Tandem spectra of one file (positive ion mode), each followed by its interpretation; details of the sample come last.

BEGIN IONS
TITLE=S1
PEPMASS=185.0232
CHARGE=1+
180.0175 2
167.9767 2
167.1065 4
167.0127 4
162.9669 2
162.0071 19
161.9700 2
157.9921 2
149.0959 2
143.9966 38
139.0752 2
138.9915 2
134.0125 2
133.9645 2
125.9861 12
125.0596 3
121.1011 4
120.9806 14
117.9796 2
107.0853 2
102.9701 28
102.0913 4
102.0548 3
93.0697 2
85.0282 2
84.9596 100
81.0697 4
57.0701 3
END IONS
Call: Probably not a sample metabolite as such: calcium adduct ion, CaC5H9N2O3+. RT 103 s.

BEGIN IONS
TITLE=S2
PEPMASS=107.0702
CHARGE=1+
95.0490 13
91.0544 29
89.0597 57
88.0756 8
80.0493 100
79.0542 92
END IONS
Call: The ion is C4H11O3+. RT 93 s.

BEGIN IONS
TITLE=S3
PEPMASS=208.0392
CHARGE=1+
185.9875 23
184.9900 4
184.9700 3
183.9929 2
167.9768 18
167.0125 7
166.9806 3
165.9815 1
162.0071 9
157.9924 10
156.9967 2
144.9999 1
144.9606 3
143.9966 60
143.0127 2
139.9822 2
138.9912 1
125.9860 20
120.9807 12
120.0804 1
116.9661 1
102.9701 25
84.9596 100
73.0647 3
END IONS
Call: Probably not a sample metabolite as such: calcium adduct ion, CaC7H10N3O2+. RT 100 s.

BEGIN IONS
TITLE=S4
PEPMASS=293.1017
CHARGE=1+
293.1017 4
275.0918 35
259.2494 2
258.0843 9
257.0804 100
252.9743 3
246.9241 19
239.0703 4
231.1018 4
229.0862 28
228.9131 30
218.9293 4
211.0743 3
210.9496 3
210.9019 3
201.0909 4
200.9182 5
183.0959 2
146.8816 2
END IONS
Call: [M+H]+ of C15H16O6, probably Altenuene, COc1cc(O)c2c(c1)C1=CC(O)C(O)CC1(C)OC2=O. RT 101 s.
Fragment ions: m/z 293.1017 C15H17O6+ precursor | m/z 275.0918 C15H15O5+ (loss of H2O) | m/z 257.0804 C15H13O4+ (loss of 2 H2O) | m/z 229.0862 C14H13O3+ (loss of CH2O2 + H2O)
Ranked candidates for C15H16O6 [M+H]+: 81% Altenuene, COc1cc(O)c2c(c1)C1=CC(O)C(O)CC1(C)OC2=O | 19% other

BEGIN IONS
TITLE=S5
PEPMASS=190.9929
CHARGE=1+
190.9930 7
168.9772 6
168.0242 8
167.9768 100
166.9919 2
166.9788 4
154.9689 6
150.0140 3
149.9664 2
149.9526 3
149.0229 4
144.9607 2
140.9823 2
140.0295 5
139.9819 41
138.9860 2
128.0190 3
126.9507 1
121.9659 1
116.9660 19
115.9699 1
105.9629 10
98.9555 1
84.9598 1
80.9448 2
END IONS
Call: Reads as inorganic or metal-containing ion. RT 98 s.

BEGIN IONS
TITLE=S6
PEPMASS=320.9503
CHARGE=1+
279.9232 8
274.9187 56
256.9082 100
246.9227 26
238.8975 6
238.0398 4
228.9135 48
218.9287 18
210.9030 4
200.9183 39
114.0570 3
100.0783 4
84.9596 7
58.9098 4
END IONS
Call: Reads as inorganic or metal-containing ion. RT 101 s.

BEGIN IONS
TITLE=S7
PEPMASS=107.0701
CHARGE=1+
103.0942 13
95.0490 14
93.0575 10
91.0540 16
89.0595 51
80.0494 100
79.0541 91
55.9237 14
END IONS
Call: The ion is C4H11O3+. RT 103 s.

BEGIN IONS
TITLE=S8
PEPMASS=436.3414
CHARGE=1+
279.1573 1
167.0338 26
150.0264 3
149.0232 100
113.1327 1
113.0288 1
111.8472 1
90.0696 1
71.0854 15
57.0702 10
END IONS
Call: Ion C26H46NO4+, likely [M+NH4]+ of C26H42O4; structure open. RT 93 s.
Fragment ions: m/z 167.0338 C8H7O4+ | m/z 149.0232 C8H5O3+ | m/z 71.0854 C5H11+ | m/z 57.0702 C4H9+
Ranked candidates for C26H42O4 [M+NH4]+: 11% Dinonyl phthalate, CCCCCCCCCOC(=O)c1ccccc1C(=O)OCCCCCCCCC | 5% Octyl decyl phthalate, CCCCCCCCCCOC(=O)c1ccccc1C(=O)OCCCCCCCC | 4% 1-O-heptyl 2-O-undecyl benzene-1,2-dicarboxylate, CCCCCCCCCCCOC(=O)c1ccccc1C(=O)OCCCCCCC | 3% bis(2-ethylheptyl) benzene-1,2-dicarboxylate, CCCCCC(CC)COC(=O)c1ccccc1C(=O)OCC(CC)CCCCC | 77% other

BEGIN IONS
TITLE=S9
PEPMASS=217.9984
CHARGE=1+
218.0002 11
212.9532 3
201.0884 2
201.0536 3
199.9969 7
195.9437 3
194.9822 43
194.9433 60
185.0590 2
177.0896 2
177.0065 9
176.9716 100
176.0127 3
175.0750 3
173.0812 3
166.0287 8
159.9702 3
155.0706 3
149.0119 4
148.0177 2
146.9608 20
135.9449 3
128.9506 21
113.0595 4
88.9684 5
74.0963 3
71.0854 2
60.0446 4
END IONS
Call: Reads as inorganic or metal-containing ion. RT 100 s.

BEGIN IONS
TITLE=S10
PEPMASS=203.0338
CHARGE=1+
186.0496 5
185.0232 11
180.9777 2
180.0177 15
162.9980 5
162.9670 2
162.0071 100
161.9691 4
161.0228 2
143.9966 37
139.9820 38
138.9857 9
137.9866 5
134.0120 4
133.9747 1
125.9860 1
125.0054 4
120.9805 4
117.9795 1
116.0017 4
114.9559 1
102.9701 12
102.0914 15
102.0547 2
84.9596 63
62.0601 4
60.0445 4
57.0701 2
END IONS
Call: Probably not a sample metabolite as such: calcium adduct ion, CaC5H11N2O4+. RT 93 s.

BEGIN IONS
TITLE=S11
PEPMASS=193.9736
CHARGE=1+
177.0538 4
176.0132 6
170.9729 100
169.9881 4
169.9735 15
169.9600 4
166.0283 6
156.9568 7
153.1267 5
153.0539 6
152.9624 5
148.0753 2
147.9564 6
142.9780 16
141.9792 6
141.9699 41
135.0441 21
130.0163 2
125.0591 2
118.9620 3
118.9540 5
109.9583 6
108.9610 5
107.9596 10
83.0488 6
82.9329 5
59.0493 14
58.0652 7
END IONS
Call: Formula: undetermined. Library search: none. RT 99 s.

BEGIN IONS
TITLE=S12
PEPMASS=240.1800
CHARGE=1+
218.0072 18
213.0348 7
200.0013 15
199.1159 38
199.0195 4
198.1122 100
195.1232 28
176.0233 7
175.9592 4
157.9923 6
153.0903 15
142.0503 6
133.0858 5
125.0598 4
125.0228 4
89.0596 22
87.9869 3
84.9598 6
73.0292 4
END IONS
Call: Tentative composition C10H26NO5+. The call may need more than this one scan. Much of the strong signal is not assigned to this ion. RT 97 s.

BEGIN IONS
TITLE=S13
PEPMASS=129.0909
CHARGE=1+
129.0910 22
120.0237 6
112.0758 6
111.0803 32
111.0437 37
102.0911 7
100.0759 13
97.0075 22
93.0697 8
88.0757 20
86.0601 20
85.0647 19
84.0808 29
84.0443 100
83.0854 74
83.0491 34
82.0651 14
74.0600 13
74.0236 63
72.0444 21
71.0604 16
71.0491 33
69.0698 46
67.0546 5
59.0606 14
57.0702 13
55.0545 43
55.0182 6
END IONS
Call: Mass differences fit H2O to 111.0803, CH2O2 to 83.0854, C2H6O to 83.0491, C2H4O2 to 69.0698. Fragments with one fitting formula: 111.0803 C7H11O+, 100.0759 C5H10NO+, 88.0757 C4H10NO+, 86.0601 C4H8NO+, 85.0647 C5H9O+, 84.0808 C5H10N+, 84.0443 C4H6NO+, 83.0854 C6H11+, 83.0491 C5H7O+, 82.0651 C5H8N+, 74.0600 C3H8NO+, 72.0444 C3H6NO+, 71.0604 C3H7N2+, 71.0491 C4H7O+, 69.0698 C5H9+, 67.0546 C5H7+, 59.0606 C2H7N2+, 57.0702 C4H9+, 55.0545 C4H7+, 55.0182 C3H3O+. Possible markers: 84.0808 (lysine or pipecolate immonium), 84.0443 (glutamate or glutamine fragment). Formula: undetermined. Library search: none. RT 95 s.

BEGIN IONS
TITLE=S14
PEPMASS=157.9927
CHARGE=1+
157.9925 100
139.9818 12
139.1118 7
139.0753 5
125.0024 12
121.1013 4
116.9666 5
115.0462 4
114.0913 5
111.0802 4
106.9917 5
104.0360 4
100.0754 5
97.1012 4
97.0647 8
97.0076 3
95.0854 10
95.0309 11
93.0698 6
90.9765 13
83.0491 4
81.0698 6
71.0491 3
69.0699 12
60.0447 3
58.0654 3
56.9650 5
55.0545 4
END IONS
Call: Mass differences fit H2O to 139.9818. Formula: undetermined. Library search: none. RT 95 s.

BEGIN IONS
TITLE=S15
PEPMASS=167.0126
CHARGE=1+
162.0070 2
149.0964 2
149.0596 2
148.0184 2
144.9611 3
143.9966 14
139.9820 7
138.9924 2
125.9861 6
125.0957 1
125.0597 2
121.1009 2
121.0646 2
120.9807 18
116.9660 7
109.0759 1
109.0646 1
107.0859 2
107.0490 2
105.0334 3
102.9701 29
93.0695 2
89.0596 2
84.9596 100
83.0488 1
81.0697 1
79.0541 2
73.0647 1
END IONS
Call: Reads as inorganic or metal-containing ion. RT 99 s.

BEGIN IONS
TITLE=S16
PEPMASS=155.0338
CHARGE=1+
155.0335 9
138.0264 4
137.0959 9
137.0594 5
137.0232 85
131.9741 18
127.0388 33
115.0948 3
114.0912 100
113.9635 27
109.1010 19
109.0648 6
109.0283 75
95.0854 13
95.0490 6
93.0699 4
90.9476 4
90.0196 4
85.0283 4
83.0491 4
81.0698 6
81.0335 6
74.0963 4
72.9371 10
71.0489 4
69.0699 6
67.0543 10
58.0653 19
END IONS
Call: Ion C7H7O4+, likely [M+H]+ of C7H6O4; structure open. Much of the strong signal is not assigned to this ion. RT 94 s.

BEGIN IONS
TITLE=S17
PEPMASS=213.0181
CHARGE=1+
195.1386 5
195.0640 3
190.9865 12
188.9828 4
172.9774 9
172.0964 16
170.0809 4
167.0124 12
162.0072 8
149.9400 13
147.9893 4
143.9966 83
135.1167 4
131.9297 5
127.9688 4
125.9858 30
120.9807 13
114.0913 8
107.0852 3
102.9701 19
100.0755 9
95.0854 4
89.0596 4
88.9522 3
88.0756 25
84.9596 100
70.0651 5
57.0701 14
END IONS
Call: Probably not a sample metabolite as such: calcium adduct ion, CaC6H9N2O4+. RT 102 s.

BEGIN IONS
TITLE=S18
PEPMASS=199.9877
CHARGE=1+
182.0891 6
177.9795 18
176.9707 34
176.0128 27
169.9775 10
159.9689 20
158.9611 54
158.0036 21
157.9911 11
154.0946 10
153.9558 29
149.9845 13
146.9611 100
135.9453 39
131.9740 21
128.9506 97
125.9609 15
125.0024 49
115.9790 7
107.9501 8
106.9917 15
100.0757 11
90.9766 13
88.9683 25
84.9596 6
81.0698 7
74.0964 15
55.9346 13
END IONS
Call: Probably not a sample metabolite as such: iron adduct ion, FeC5H8N2O3+. RT 102 s.

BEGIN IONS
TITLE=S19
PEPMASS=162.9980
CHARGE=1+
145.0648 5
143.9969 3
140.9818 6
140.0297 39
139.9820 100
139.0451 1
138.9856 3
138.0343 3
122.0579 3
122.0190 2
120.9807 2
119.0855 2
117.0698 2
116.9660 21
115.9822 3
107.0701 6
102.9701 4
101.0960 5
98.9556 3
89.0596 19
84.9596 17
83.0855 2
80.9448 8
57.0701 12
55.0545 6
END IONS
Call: Reads as inorganic or metal-containing ion. RT 97 s.

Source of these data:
Instrument: Q Exactive
Run type: blank
Method: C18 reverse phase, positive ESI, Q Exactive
Data set: Chemical and Genetic Fungal Diversity
MassIVE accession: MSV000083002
